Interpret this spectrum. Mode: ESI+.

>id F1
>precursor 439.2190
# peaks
mass_to_charge: 70.063 | h: 27,
mass_to_charge: 116.071 | h: 208 | ann: C5H10NO2+,
mass_to_charge: 133.075 | h: 23,
mass_to_charge: 149.072 | h: 23,
mass_to_charge: 161.072 | h: 40,
mass_to_charge: 167.082 | h: 29,
mass_to_charge: 179.084 | h: 25,
mass_to_charge: 195.077 | h: 882 | ann: C9H11N2O3+,
mass_to_charge: 196.080 | h: 92,
mass_to_charge: 197.090 | h: 67,
mass_to_charge: 223.072 | h: 1000 | ann: C10H11N2O4+,
mass_to_charge: 224.073 | h: 125,
mass_to_charge: 225.088 | h: 129 | ann: C10H13N2O4+,
mass_to_charge: 232.142 | h: 35,
mass_to_charge: 260.141 | h: 24,
mass_to_charge: 294.145 | h: 40,
mass_to_charge: 322.140 | h: 25
END
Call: Best ion formula, uncertain: C20H31N4O7+. RT 2.4 min.

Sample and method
Organism or sample type: Acinonyx jubatus
Acquired on: maXis
Study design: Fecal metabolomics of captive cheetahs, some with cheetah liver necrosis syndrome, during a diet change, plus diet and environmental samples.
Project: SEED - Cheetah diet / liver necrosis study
Tags: cheetah, liver, diet, food, fecal
Repository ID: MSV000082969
